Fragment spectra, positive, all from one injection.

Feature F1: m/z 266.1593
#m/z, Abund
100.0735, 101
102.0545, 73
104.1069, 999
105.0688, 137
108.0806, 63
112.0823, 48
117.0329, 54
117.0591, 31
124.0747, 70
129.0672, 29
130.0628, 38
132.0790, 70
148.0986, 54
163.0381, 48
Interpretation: Tentative composition C11H24NO6+. The call may need more than this one scan. RT = 2.3 min.
Chance of each structure for C11H24NO6 [M]+: 0.32 C[N+](C)(C)CCOC1OC(CO)C(O)C(O)C1O; 0.68 something else
Peak assignments: 102.0545 = C4H8NO2+; 104.1069 = C5H14NO+; 105.0688 = C8H9+; 108.0806 = C7H10N+; 117.0329 = C8H5O+; 124.0747 = C7H10NO+; 132.0790 = C9H10N+

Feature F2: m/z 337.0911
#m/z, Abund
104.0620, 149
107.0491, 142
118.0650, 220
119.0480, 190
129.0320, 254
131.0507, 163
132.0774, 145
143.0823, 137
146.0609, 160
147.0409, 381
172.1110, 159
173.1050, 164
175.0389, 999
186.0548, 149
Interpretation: Ion C16H17O8+, likely [M+H]+ of C16H16O8; structure open. This scan alone may not settle the call. RT = 2.3 min.
Peak assignments: 107.0491 = C7H7O+; 119.0480 = C8H7O+; 129.0320 = C9H5O+; 175.0389 = C10H7O3+

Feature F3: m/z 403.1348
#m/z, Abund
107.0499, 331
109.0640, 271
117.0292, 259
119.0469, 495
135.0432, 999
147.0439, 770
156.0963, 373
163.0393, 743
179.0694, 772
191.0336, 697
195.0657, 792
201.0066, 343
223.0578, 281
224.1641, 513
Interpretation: Small ions: 107.0499 C7H7O+. RT = 2.5 min

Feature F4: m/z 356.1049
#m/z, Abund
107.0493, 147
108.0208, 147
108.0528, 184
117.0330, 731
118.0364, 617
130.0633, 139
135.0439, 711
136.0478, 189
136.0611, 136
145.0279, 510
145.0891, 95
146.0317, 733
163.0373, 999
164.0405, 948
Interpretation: Formula candidates: C12H23ClN3O5S+ (score 0.22, explains 100%). RT = 2.6 min

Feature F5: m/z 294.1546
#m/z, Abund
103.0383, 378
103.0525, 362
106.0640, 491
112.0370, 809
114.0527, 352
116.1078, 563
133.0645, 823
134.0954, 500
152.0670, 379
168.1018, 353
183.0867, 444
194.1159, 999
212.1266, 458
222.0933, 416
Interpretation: Small ions: 116.1078 C6H14NO+, 103.0383 C4H7O3+. RT = 2.6 min

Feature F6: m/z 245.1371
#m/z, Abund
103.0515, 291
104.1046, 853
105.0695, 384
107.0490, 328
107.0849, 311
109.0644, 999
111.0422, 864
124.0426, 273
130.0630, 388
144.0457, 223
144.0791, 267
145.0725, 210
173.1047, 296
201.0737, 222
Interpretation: Small ions: 107.0849 C8H11+, 105.0695 C8H9+. RT = 2.8 min

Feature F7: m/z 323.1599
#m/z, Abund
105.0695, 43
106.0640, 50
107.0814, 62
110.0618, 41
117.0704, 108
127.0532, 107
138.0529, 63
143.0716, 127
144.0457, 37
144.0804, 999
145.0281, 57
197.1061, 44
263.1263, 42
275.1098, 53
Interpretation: Tentative composition C16H23N2O5+. Likely class: Indoles and derivatives. RT = 2.8 min.
Peak assignments: 105.0695 = C8H9+; 106.0640 = C7H8N+; 107.0814 = C3H11N2O2+; 117.0704 = C9H9+; 127.0532 = C10H7+; 144.0804 = C10H10N+; 145.0281 = C9H5O2+; 197.1061 = C13H13N2+; 263.1263 = C15H19O4+ loss of CH4N2O

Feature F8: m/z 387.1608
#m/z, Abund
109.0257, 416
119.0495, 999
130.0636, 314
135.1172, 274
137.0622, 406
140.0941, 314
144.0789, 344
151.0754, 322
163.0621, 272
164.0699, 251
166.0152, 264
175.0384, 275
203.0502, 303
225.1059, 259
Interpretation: Losses from the precursor: C6H10O5 to 225.1059. Small ions: 135.1172 C10H15+. RT = 2.8 min

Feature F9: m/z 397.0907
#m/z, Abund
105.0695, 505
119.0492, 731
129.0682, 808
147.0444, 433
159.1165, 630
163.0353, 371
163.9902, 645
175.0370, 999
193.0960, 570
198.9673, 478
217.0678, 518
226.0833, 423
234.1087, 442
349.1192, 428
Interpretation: Small ions: 159.1165 C12H15+, 105.0695 C8H9+. RT = 2.8 min

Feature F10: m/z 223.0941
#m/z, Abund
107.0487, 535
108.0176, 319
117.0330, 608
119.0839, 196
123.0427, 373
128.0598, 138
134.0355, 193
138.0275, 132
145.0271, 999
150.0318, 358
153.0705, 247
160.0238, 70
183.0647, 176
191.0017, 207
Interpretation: Small ions: 108.0176 C4H2N3O+. Formula candidates: C8H11N6O2+ (score 0.13, explains 63%). RT = 2.9 min

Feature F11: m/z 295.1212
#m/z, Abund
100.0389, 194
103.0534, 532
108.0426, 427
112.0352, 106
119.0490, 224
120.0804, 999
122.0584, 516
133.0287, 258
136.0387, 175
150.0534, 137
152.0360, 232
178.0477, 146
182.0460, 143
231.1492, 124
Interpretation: Small ions: 120.0804 C8H10N+, 100.0389 C4H6NO2+. Possible markers: 120.0804 (phenylalanine immonium). Formula candidates: C14H20N2O3P+ (score 0.16, explains 87%). RT = 3.0 min

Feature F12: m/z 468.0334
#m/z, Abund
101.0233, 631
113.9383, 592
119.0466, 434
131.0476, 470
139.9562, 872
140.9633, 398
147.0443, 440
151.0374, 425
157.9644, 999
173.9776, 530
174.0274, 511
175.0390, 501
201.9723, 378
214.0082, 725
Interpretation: Small ions: 101.0233 C4H5O3+. RT = 3.0 min

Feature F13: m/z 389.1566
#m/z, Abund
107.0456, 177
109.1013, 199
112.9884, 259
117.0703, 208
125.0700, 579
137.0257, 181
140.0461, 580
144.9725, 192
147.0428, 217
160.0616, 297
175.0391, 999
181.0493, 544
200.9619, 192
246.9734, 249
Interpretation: Small ions: 117.0703 C9H9+, 109.1013 C8H13+. RT = 3.0 min

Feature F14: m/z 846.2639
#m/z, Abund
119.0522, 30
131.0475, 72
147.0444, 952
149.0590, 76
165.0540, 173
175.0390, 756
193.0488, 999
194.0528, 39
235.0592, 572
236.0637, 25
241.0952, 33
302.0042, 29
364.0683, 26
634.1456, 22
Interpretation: Tentatively CC(=O)OCC1=CC(O)C2C(C(=O)OC3C(OC4OC=C5C(=O)OC6C=C(COC(C)=O)C4C56)OC(CO)C(O)C3O)=COC(OC3OC(CO)C(O)C(O)C3O)C12 or a related isomer (C36H44O22, [M+NH4]+). RT = 3.0 min.
Chance of each structure for C36H44O22 [M+NH4]+: 0.39 CC(=O)OCC1=CC(O)C2C(C(=O)OC3C(OC4OC=C5C(=O)OC6C=C(COC(C)=O)C4C56)OC(CO)C(O)C3O)=COC(OC3OC(CO)C(O)C(O)C3O)C12; 0.18 CC(=O)OCC1=CC(O)C2C(C(=O)OCC3OC(OC4OC=C5C(=O)OC6C=C(COC(C)=O)C4C56)C(O)C(O)C3O)=COC(OC3OC(CO)C(O)C(O)C3O)C12; 0.43 something else
Peak assignments: 131.0475 = C9H7O+; 147.0444 = C9H7O2+; 149.0590 = C9H9O2+; 165.0540 = C9H9O3+; 175.0390 = C10H7O3+; 193.0488 = C10H9O4+; 235.0592 = C12H11O5+

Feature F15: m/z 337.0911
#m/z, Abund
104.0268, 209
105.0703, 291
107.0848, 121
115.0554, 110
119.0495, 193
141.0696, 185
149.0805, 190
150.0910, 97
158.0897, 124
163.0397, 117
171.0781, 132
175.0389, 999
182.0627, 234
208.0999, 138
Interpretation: Losses from the precursor: C6H10O5 to 175.0389. Small ions: 141.0696 C11H9+, 105.0703 C8H9+. RT = 3.1 min

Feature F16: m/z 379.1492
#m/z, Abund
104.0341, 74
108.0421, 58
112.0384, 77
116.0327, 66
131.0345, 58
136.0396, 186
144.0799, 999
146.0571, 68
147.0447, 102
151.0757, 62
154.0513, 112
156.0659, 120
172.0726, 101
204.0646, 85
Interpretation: Small ions: 116.0327 C4H6NO3+, 104.0341 C3H6NO3+. Formula candidates: C18H23N2O7+ (score 0.48, explains 96%). RT = 3.2 min

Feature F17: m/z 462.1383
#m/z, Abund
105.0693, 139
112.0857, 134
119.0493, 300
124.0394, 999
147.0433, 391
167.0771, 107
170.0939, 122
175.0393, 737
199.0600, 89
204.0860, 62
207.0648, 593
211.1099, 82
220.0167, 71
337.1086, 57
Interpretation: Tentative composition C22H24NO10+. RT = 3.3 min.
Peak assignments: 105.0693 = C8H9+; 119.0493 = C8H7O+; 124.0394 = C6H6NO2+; 147.0433 = C9H7O2+; 175.0393 = C10H7O3+; 199.0600 = C9H11O5+; 204.0860 = C8H14NO5+; 207.0648 = C11H11O4+; 211.1099 = C15H15O+; 337.1086 = C20H17O5+

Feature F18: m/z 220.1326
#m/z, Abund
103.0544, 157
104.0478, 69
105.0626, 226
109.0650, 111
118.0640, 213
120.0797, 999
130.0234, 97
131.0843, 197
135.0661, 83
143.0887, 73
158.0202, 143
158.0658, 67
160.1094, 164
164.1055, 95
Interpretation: Ion C13H18NO2+, likely [M+H]+ of C13H17NO2; structure open. RT = 3.3 min.
Peak assignments: 103.0544 = C8H7+; 104.0478 = C7H6N+; 109.0650 = C7H9O+; 118.0640 = C8H8N+; 120.0797 = C8H10N+; 131.0843 = C10H11+ loss of C3H7NO2; 164.1055 = C10H14NO+ loss of C3H4O

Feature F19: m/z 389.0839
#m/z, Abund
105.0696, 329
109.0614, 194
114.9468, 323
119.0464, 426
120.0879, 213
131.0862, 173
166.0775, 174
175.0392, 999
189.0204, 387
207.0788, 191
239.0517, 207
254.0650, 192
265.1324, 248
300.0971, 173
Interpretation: Small ions: 131.0862 C10H11+, 105.0696 C8H9+. RT = 3.3 min

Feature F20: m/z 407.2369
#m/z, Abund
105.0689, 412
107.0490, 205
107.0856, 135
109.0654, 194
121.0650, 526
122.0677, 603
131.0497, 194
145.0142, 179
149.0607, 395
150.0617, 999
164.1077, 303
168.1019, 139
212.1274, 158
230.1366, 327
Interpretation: Small ions: 109.0654 C7H9O+, 107.0856 C8H11+. RT = 3.4 min

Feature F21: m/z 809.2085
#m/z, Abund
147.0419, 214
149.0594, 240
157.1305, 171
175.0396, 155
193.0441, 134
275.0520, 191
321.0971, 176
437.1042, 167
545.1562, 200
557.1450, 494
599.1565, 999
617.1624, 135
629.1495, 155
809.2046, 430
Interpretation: Tentative composition C34H42NaO21+. RT = 3.4 min.
Peak assignments: 147.0419 = C7H8NaO2+; 149.0594 = C9H9O2+; 175.0396 = C10H7O3+; 321.0971 = C16H17O7+; 809.2046 = precursor

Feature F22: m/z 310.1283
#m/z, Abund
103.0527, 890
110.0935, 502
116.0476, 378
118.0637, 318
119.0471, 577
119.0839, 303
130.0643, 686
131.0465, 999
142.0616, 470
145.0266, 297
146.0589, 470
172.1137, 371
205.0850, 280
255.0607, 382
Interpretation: Losses from the precursor: C6H12O6 to 130.0643. RT = 3.4 min

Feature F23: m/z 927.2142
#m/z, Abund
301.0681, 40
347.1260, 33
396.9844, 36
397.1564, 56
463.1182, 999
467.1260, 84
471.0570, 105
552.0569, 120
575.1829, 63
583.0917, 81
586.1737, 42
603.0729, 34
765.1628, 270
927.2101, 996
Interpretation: Tentative composition C41H44NaO23+. RT = 3.5 min.
Chance of each structure for C41H44O23 [M+Na]+: 0.17 Calabricoside B, CC1OC(OC2C(Oc3c(-c4ccc(O)c(O)c4)oc4cc(OC5OC(CO)C(O)C(O)C5O)cc(O)c4c3=O)OCC(O)C2O)C(O)C(O)C1OC(=O)C=Cc1ccc(O)c(O)c1; 0.10 Quercetin 3-(2'''-p-coumarylsambubioside)-7-glucoside, O=C(C=Cc1ccc(O)cc1)OC1C(OC2C(Oc3c(-c4ccc(O)c(O)c4)oc4cc(OC5OC(CO)C(O)C(O)C5O)cc(O)c4c3=O)OC(CO)C(O)C2O)OCC(O)C1O; 0.73 something else

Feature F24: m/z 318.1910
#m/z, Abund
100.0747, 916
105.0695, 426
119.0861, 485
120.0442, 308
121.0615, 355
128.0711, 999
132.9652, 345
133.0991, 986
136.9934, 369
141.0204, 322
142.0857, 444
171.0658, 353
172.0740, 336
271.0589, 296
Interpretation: Small ions: 128.0711 C6H10NO2+, 119.0861 C9H11+, 105.0695 C8H9+. RT = 3.6 min

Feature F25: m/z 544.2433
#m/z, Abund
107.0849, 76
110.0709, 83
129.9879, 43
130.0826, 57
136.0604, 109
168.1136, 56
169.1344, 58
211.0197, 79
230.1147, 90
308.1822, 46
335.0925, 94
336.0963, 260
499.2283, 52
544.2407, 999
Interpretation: Small ions: 169.1344 C9H17N2O+. RT = 3.6 min

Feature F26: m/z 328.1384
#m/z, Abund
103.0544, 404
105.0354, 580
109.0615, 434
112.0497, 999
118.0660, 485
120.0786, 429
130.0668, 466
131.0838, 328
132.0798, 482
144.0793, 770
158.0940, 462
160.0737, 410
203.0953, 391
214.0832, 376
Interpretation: Small ions: 103.0544 C8H7+. RT = 3.6 min

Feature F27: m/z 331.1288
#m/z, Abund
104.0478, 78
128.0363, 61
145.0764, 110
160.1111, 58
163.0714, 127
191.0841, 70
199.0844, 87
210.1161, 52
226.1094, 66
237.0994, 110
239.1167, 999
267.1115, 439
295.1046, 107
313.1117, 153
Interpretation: Tentative composition C17H19N2O5+. RT = 3.6 min.
Peak assignments: 104.0478 = C7H6N+; 145.0764 = C9H9N2+; 160.1111 = C11H14N+; 163.0714 = C5H11N2O4+; 191.0841 = C15H11+; 199.0844 = C12H11N2O+; 239.1167 = C15H15N2O+ loss of C2H4O4; 267.1115 = C16H15N2O2+ loss of CH2O2 + H2O; 295.1046 = C17H15N2O3+ loss of 2 H2O

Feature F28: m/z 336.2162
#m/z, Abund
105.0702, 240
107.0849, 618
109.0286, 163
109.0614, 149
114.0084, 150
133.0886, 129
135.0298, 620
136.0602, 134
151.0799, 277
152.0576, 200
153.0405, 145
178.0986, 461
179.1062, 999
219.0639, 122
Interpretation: Tentative composition C19H30NO4+. RT = 3.6 min.
Peak assignments: 105.0702 = C8H9+; 107.0849 = C8H11+; 109.0286 = C6H5O2+; 136.0602 = C4H10NO4+; 179.1062 = C11H15O2+

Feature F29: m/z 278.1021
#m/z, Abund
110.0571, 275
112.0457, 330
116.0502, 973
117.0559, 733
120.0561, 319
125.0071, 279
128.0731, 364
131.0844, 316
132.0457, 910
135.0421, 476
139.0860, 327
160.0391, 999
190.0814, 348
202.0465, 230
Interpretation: Ion C14H16NO5+, likely [M+H]+ of C14H15NO5; structure open. RT = 3.7 min

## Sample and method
Source: Oldenlandia diffusa
Mass spectrometer: 6545 Q-TOF LC/MS
Preparation in this study: 50% ethanol extract; LC-Q-TOF (Agilent 6545), positive ion mode, data-dependent acquisition.
Sample: extract: 50% ethanol; material: herbal medicine (traditional Chinese medicine) extract
Title: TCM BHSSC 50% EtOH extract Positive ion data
